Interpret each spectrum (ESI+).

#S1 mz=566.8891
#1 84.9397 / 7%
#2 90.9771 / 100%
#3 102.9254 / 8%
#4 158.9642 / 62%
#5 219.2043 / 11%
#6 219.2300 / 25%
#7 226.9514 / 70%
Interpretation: Likely inorganic or metal-containing ion. tR 6.1 min.

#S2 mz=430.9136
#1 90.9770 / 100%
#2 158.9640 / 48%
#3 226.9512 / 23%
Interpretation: Likely salt cluster ion: C6H6O12Na7+. tR 6.3 min.

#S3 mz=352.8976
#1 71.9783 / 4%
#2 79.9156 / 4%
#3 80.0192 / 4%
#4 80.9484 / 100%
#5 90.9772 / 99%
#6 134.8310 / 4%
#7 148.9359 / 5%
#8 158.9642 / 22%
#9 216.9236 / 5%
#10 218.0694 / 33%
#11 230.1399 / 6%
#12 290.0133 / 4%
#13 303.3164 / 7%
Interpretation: Likely inorganic or metal-containing ion. tR 6.1 min.

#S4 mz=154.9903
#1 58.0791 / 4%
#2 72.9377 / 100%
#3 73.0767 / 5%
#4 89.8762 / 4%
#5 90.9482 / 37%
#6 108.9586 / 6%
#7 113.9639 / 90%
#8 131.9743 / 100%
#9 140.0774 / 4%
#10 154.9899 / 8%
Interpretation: Likely inorganic or metal-containing ion. tR 5.8 min.

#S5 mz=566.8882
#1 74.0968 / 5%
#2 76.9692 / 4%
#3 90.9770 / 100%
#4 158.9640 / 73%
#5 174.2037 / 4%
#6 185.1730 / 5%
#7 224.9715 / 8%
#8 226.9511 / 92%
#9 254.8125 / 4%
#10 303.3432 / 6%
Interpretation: Likely inorganic or metal-containing ion. tR 6.2 min.

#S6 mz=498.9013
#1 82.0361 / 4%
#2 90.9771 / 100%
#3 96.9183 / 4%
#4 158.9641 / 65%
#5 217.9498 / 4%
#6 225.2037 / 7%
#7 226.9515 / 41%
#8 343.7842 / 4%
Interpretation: Likely salt cluster ion: C7H3O10F6Na6+. tR 6.1 min.

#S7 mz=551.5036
#1 55.0548 / 18% C4H7+
#2 57.0705 / 100% C4H9+
#3 67.0548 / 32% C5H7+
#4 69.0704 / 40% C5H9+
#5 71.0861 / 81% C5H11+
#6 81.0704 / 73% C6H9+
#7 83.0859 / 48% C6H11+
#8 85.1017 / 35% C6H13+
#9 95.0859 / 86% C7H11+
#10 97.1016 / 33% C7H13+
#11 109.1015 / 48% C8H13+
#12 111.1170 / 16% C8H15+
#13 123.1167 / 31% C9H15+
#14 125.1326 / 6% C9H17+
#15 137.1317 / 16% C10H17+
#16 218.9921 / 34%
#17 318.0095 / 7%
#18 551.5053 / 34% C35H67O4+ precursor
Interpretation: Ion formula probably C35H67O4+. tR 6.1 min.

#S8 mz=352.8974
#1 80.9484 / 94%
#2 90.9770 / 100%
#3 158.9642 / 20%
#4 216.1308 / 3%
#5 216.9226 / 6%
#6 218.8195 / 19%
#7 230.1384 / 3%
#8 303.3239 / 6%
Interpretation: Likely inorganic or metal-containing ion. tR 6.4 min.

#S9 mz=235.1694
#1 57.0706 / 52% C4H9+ from *C(C)(C)C
#2 75.9242 / 4%
#3 81.0704 / 4% C6H9+
#4 89.9116 / 3%
#5 95.0497 / 3% C6H7O+
#6 109.1008 / 3% C8H13+
#7 121.1012 / 5% C9H13+
#8 179.1067 / 41% C11H15O2+ from *c1cc(C=O)cc(C(C)(C)C)c1O
#9 204.0758 / 3%
#10 217.1954 / 4%
#11 235.1692 / 100% C15H23O2+ precursor
Interpretation: [M+H]+ of C15H22O2, probably 3,5-Ditert-butyl-4-hydroxybenzaldehyde, CC(C)(C)c1cc(C=O)cc(C(C)(C)C)c1O. tR 5.6 min.
Chance of each structure for C15H22O2 [M+H]+: 0.86 3,5-Ditert-butyl-4-hydroxybenzaldehyde, CC(C)(C)c1cc(C=O)cc(C(C)(C)C)c1O; 0.06 3,5-Di-tert-butylsalicylaldehyde, CC(C)(C)c1cc(C=O)c(O)c(C(C)(C)C)c1; 0.08 other

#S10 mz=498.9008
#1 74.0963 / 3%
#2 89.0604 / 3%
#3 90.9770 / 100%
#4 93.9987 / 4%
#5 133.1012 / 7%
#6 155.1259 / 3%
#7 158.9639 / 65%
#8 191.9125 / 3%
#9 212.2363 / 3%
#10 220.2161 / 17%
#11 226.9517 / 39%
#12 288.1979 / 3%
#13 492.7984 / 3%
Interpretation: Likely salt cluster ion: C7H3O10F6Na6+. tR 6.2 min.

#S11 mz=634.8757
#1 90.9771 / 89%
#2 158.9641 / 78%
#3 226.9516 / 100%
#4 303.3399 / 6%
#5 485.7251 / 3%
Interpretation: Likely inorganic or metal-containing ion. tR 6.4 min.

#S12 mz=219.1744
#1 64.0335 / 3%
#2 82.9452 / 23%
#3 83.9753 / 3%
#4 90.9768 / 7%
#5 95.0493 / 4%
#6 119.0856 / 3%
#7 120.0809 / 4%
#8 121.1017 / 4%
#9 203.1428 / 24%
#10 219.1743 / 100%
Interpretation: Small ions: 121.1017 C9H13+, 119.0856 C9H11+, 95.0493 C6H7O+. tR 5.6 min.

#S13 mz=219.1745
#1 57.0436 / 3%
#2 57.0705 / 21% C4H9+
#3 82.9453 / 38%
#4 90.9771 / 8%
#5 119.0857 / 4% C9H11+
#6 121.1012 / 4% C9H13+
#7 135.0806 / 5% C9H11O+
#8 135.1164 / 4% C10H15+
#9 137.0960 / 13% C9H13O+
#10 161.1325 / 7% C12H17+
#11 163.1115 / 5% C11H15O+
#12 177.1275 / 7% C12H17O+
#13 197.8760 / 3%
#14 203.1435 / 13% C14H19O+
#15 219.1744 / 100% C15H23O+ precursor
Interpretation: The ion is C15H23O+. tR 5.8 min.
Chance of each structure: 0.30 3,5-Di-tert-butyl-4-hydroxybenzyl alcohol, CC(C)(C)c1cc(CO)cc(C(C)(C)C)c1O as [M+H-H2O]+; 0.09 3,5-Di-tert-butylbenzaldehyde, CC(C)(C)c1cc(C=O)cc(C(C)(C)C)c1 as [M+H]+; 0.03 C=C1C=C(C(C)(C)C)C(=O)C(C(C)(C)C)=C1 as [M+H]+; 0.58 other

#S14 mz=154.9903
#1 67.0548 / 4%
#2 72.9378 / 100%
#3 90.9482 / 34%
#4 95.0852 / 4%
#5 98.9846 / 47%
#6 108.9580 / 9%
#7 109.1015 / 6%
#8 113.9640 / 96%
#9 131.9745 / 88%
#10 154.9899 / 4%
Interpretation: Likely inorganic or metal-containing ion. tR 5.6 min.

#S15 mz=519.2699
#1 57.0706 / 7% C4H9+
#2 67.0548 / 8% C5H7+
#3 69.0704 / 8% C5H9+
#4 81.0705 / 13% C6H9+
#5 83.0862 / 11% C6H11+
#6 101.9476 / 6%
#7 107.1001 / 6%
#8 176.9922 / 54% C3H7NaO5P+
#9 195.0028 / 100% C3H9NaO6P+
#10 219.7899 / 17%
#11 219.8156 / 14%
#12 269.0409 / 12% C6H15NaO8P+
#13 303.3335 / 12%
#14 325.2740 / 60% C20H37O3+
#15 427.2222 / 9% C20H37NaO6P+
#16 427.4460 / 7%
#17 501.8097 / 7%
#18 519.2701 / 39% C23H45NaO9P+ precursor
Interpretation: Ion C23H45NaO9P+, likely [M+Na]+ of C23H45O9P; structure open. Class: Glycerophospholipids. tR 5.6 min.

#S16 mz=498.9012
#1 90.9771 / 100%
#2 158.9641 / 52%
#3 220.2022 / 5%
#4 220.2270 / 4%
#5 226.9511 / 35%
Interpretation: Likely salt cluster ion: C7H3O10F6Na6+. tR 6.4 min.

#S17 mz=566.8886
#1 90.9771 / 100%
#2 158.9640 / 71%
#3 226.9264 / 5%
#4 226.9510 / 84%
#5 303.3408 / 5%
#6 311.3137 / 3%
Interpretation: Likely inorganic or metal-containing ion. tR 6.3 min.

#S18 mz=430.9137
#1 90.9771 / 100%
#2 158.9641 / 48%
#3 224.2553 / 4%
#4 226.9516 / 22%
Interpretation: Likely salt cluster ion: C6H6O12Na7+. tR 6.2 min.

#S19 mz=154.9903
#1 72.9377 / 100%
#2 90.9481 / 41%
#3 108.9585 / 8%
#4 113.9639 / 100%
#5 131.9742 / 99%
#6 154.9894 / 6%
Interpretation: Likely inorganic or metal-containing ion. tR 5.7 min.

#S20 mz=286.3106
#1 57.0705 / 18% C4H9+
#2 58.0657 / 11% C3H8N+
#3 71.0860 / 13% C5H11+
#4 72.0812 / 4% C4H10N+
#5 76.0763 / 10% C3H10NO+
#6 115.8479 / 4%
#7 144.1235 / 5%
#8 224.9146 / 7%
#9 224.9360 / 5%
#10 278.3370 / 5%
#11 286.3102 / 100% C18H40NO+ precursor
Interpretation: Ion C18H40NO+, likely [M+H]+ of C18H39NO; structure open. tR 5.6 min.
Chance of each structure for C18H39NO [M+H]+: 0.20 3-pentadecoxypropan-1-amine, CCCCCCCCCCCCCCCOCCCN; 0.80 other

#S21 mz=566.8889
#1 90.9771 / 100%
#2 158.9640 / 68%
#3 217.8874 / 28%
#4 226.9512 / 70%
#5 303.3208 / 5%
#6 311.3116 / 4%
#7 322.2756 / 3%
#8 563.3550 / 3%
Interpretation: Likely inorganic or metal-containing ion. tR 6.4 min.

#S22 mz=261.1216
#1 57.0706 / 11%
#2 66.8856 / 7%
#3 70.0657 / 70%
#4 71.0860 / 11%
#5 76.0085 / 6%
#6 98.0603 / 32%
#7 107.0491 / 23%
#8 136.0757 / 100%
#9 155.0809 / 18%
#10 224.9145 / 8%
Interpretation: Small ions: 136.0757 C8H10NO+, 107.0491 C7H7O+, 98.0603 C5H8NO+, 71.0860 C5H11+, 70.0657 C4H8N+. tR 5.7 min.

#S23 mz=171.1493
#1 55.0549 / 10% C4H7+
#2 69.0704 / 4%
#3 72.0450 / 94% C3H6NO+
#4 83.0861 / 28% C6H11+
#5 89.0714 / 100% C3H9N2O+
#6 156.0934 / 15%
#7 171.1492 / 91% C9H19N2O+ precursor
Interpretation: Ion C9H19N2O+, likely [M+H]+ of C9H18N2O; structure open. tR 5.9 min.
Chance of each structure for C9H18N2O [M+H]+: 0.28 3-Cyclohexyl-1,1-dimethylurea, CN(C)C(=O)NC1CCCCC1; 0.72 other

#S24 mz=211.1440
#1 57.0706 / 6% C4H9+
#2 69.0707 / 4% C5H9+
#3 70.0658 / 45% C4H8N+
#4 86.0970 / 62% C5H12N+
#5 95.0859 / 4%
#6 98.0606 / 22% C5H8NO+
#7 98.9846 / 100%
#8 114.0917 / 4% C6H12NO+
#9 123.0805 / 7% C8H11O+
#10 138.1277 / 8% C9H16N+
#11 153.0911 / 5% C9H13O2+
#12 154.0743 / 3%
#13 155.1545 / 5% C9H19N2+
#14 183.1494 / 14% C10H19N2O+
#15 211.1448 / 75% C11H19N2O2+ precursor
Interpretation: The ion is C11H19N2O2+. tR 5.6 min.

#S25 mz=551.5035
#1 55.0549 / 14% C4H7+
#2 57.0706 / 100% C4H9+
#3 67.0548 / 40% C5H7+
#4 69.0705 / 48% C5H9+
#5 71.0861 / 87% C5H11+
#6 81.0704 / 71% C6H9+
#7 83.0859 / 45% C6H11+
#8 85.1016 / 39% C6H13+
#9 95.0860 / 92% C7H11+
#10 97.1015 / 42% C7H13+
#11 109.1014 / 46% C8H13+
#12 111.1169 / 15% C8H15+
#13 123.1167 / 27% C9H15+
#14 125.1321 / 9% C9H17+
#15 137.1319 / 12% C10H17+
#16 218.0438 / 45%
#17 303.3321 / 10%
#18 551.5038 / 36% C35H67O4+ precursor
Interpretation: Ion formula probably C35H67O4+. tR 6.0 min.

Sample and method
Species: Escherichia coli
MS platform: Q Exactive HF
Preparation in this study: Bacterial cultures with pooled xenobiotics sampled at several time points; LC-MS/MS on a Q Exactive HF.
Time: time point 7
Method: Q Exactive HF
Title: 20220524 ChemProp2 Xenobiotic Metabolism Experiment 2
